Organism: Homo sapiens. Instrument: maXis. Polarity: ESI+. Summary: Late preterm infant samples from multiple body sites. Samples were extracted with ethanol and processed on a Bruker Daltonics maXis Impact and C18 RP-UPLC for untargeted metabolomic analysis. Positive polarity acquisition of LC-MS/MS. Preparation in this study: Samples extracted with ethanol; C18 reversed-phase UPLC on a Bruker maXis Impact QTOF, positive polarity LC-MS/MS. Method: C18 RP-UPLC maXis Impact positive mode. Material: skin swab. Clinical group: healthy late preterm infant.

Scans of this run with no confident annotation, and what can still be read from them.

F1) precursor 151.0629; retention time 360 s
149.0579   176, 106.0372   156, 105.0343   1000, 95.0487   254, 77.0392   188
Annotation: The ion is C6H7N4O+. This scan alone may not settle the call. Some main peaks are unassigned, so the spectrum may be mixed.

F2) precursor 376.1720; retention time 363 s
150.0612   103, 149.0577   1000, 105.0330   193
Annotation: The ion is C20H26NO6+. This scan alone may not settle the call. Some main peaks are unassigned, so the spectrum may be mixed.

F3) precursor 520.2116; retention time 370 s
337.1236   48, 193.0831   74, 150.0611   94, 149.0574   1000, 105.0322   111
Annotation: Best ion formula, uncertain: C26H34NO10+. This scan alone may not settle the call. Some main peaks are unassigned, so the spectrum may be mixed.

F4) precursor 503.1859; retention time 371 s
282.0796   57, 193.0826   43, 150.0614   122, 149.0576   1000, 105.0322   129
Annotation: Best ion formula, uncertain: C26H31O10+. This scan alone may not settle the call. Some main peaks are unassigned, so the spectrum may be mixed.

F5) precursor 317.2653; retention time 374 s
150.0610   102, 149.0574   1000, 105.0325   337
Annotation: The ion is C18H37O4+. This scan alone may not settle the call. Some main peaks are unassigned, so the spectrum may be mixed.

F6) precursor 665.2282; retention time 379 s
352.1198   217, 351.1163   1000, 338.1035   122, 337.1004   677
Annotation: Ranked ion formulas (unconfirmed): C28H41O18+, score 0.42. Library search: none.

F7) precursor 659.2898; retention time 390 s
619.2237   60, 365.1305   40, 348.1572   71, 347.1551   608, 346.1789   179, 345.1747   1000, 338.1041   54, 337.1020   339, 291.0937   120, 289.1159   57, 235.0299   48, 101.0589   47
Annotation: Ranked ion formulas (unconfirmed): C31H47O15+, score 0.30. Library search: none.

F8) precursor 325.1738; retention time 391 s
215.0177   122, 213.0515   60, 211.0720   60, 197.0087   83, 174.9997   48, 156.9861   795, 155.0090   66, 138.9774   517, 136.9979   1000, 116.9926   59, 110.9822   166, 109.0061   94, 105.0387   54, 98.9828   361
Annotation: Best ion formula, uncertain: C14H30O6P+. This scan alone may not settle the call. Some main peaks are unassigned, so the spectrum may be mixed.

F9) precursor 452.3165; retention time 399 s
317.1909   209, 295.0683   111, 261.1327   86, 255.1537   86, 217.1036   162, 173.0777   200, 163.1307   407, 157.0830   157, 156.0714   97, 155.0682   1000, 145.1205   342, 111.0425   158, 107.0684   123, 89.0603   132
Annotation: Best ion formula, uncertain: C22H46NO8+. This scan alone may not settle the call. Some main peaks are unassigned, so the spectrum may be mixed.

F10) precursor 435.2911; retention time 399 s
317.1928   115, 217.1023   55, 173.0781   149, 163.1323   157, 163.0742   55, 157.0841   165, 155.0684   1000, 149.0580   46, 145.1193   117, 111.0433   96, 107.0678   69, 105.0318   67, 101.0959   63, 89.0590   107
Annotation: Best ion formula, uncertain: C22H43O8+. This ion alone may not settle the call. Some main peaks are unassigned, so the spectrum may be mixed.

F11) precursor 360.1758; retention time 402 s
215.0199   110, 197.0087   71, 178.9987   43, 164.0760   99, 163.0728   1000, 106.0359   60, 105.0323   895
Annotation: Ranked ion formulas (unconfirmed): C15H26N3O7+, score 0.09. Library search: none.

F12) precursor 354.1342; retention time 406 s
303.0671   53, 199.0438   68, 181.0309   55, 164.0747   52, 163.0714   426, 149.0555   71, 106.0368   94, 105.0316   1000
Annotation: Best ion formula, uncertain: C18H21NNaO5+. This ion alone may not settle the call. Estimated probability 0.55.
Peak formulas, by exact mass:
105.0316 C5H6NaO+
163.0714 C8H12NaO2+ (loss of C10H9NO3)

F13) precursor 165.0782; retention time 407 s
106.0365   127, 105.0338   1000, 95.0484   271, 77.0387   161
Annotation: Ranked ion formulas (unconfirmed): C7H9N4O+, score 0.31. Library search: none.

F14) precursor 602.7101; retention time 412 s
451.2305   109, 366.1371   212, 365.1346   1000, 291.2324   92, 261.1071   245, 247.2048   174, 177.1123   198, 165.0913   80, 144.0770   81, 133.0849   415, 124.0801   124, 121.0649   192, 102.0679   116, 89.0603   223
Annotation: Fragments with one fitting formula: 89.0603 C4H9O2+. Often a marker: 89.0603 (polyethylene glycol unit); isomers are possible. No confident formula. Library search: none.

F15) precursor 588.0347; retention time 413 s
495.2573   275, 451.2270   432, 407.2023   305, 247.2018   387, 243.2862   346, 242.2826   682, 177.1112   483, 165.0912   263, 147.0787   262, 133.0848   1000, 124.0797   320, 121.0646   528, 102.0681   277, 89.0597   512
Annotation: Fragments with one fitting formula: 89.0597 C4H9O2+. Often a marker: 89.0597 (polyethylene glycol unit); isomers are possible. No confident formula. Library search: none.

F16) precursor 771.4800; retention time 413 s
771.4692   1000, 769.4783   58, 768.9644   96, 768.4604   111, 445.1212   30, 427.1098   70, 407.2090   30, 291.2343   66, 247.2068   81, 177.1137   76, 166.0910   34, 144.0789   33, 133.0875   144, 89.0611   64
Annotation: Fragments with one fitting formula: 89.0611 C4H9O2+. Often a marker: 89.0611 (polyethylene glycol unit); isomers are possible. No confident formula. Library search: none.

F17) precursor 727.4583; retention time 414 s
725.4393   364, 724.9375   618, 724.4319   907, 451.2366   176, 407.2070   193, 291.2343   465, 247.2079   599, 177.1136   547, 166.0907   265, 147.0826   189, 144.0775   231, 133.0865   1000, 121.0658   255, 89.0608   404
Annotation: Fragments with one fitting formula: 89.0608 C4H9O2+. Often a marker: 89.0608 (polyethylene glycol unit); isomers are possible. No confident formula. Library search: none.

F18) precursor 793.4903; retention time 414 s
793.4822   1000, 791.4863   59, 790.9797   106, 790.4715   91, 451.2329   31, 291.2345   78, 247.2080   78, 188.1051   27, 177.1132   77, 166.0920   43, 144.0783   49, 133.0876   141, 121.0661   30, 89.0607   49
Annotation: Fragments with one fitting formula: 89.0607 C4H9O2+. Often a marker: 89.0607 (polyethylene glycol unit); isomers are possible. No confident formula. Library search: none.

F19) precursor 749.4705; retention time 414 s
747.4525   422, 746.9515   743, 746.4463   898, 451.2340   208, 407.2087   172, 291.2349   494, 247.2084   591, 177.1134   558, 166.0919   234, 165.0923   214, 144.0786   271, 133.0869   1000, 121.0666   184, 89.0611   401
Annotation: Fragments with one fitting formula: 89.0611 C4H9O2+. Often a marker: 89.0611 (polyethylene glycol unit); isomers are possible. No confident formula. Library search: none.

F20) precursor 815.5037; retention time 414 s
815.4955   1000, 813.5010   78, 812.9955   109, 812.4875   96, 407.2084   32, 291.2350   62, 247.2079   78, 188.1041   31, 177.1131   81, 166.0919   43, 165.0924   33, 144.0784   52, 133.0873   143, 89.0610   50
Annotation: Fragments with one fitting formula: 89.0610 C4H9O2+. Often a marker: 89.0610 (polyethylene glycol unit); isomers are possible. No confident formula. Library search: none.

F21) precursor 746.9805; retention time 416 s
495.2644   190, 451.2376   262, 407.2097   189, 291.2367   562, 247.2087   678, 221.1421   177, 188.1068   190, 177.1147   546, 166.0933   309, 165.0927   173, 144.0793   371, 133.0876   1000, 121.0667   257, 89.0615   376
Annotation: Fragments with one fitting formula: 89.0615 C4H9O2+. Often a marker: 89.0615 (polyethylene glycol unit); isomers are possible. No confident formula. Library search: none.

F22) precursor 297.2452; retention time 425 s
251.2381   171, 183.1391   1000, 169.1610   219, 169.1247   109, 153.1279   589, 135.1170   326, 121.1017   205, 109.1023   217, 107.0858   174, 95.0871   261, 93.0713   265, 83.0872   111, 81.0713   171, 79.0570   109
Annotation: The ion is C18H33O3+. This scan alone may not settle the call. Estimated probability 0.92.
Peak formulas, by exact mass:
81.0713 C6H9+
83.0872 C6H11+
93.0713 C7H9+
95.0871 C7H11+
107.0858 C8H11+ (loss of C10H22O3)
109.1023 C8H13+ (loss of C10H20O3)
121.1017 C9H13+ (loss of C9H20O3)
135.1170 C10H15+ (loss of C8H18O3)
153.1279 C10H17O+ (loss of C8H16O2)
169.1610 C11H21O+ (loss of C7H12O2)
183.1391 C11H19O2+ (loss of C7H14O)
251.2381 C17H31O+ (loss of CH2O2)

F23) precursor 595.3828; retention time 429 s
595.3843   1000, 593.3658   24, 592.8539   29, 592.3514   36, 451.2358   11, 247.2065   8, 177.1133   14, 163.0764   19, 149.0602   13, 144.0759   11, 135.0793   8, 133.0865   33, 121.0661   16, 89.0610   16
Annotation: Ion C31H56NaO9+, likely [M+Na]+ of C31H56O9; structure open. This ion alone may not settle the call. Estimated probability 0.73.
Peak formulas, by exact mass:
121.0661 C8H9O+
149.0602 C9H9O2+
163.0764 C10H11O2+
451.2358 C22H36NaO8+ (loss of C9H20O)
595.3843 C31H56NaO9+ (precursor)

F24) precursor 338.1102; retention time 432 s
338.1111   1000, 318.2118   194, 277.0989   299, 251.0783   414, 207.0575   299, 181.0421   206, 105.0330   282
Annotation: Best ion formula, uncertain: C18H18NaO5+. What was isolated is the M+1 isotope of that ion.

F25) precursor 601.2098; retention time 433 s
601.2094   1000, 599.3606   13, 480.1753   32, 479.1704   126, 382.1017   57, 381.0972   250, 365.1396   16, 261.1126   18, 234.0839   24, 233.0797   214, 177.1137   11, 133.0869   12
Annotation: Ranked ion formulas (unconfirmed): C22H37N2O17+, score 0.11. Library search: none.

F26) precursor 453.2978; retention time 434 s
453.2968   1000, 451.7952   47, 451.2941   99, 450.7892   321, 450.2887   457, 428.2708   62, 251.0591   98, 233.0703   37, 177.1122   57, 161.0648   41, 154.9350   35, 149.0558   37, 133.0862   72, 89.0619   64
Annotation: Best ion formula, uncertain: C27H42NaO4+. This ion alone may not settle the call.

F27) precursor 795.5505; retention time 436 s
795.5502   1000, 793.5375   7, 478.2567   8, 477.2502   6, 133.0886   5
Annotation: Best ion formula, uncertain: C39H80NaO14+. This ion alone may not settle the call.

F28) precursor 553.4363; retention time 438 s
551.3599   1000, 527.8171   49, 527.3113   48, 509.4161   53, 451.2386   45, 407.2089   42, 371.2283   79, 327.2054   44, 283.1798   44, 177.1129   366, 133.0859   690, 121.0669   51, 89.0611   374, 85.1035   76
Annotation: Ion C29H61O9+, likely [M+H]+ of C29H60O9; structure open. Class: Organooxygen compounds. Estimated probability 0.93.
Peak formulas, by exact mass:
89.0611 C4H9O2+
121.0669 C8H9O+
133.0859 C6H13O3+
177.1129 C8H17O4+
327.2054 C14H31O8+
371.2283 C16H35O9+ (loss of C13H26)
Candidates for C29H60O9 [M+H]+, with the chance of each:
CCCCCCCCCCCCCOCCOCCOCCOCCOCCOCCOCCOCCO: 0.24
something else: 0.76

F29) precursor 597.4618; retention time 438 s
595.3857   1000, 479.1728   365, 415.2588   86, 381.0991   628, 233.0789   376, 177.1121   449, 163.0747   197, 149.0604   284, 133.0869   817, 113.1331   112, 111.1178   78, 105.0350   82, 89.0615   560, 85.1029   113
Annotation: Ion C31H65O10+, likely [M+H]+ of C31H64O10; structure open. Class: Organooxygen compounds. This scan alone may not settle the call. Estimated probability 0.90.
Peak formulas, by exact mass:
85.1029 C6H13+
89.0615 C4H9O2+
105.0350 C7H5O+
111.1178 C8H15+
113.1331 C8H17+
133.0869 C6H13O3+
149.0604 C9H9O2+
163.0747 C10H11O2+
177.1121 C8H17O4+
415.2588 C18H39O10+ (loss of C13H26)
Candidates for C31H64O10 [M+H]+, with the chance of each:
CCCCCCCCCCCCCOCCOCCOCCOCCOCCOCCOCCOCCOCCO: 0.23
CC(C)CCCCCCCCCCOCCOCCOCCOCCOCCOCCOCCOCCOCCO: 0.04
CCCCCCCCCCC(C)COCCOCCOCCOCCOCCOCCOCCOCCOCCO: 0.03
something else: 0.70
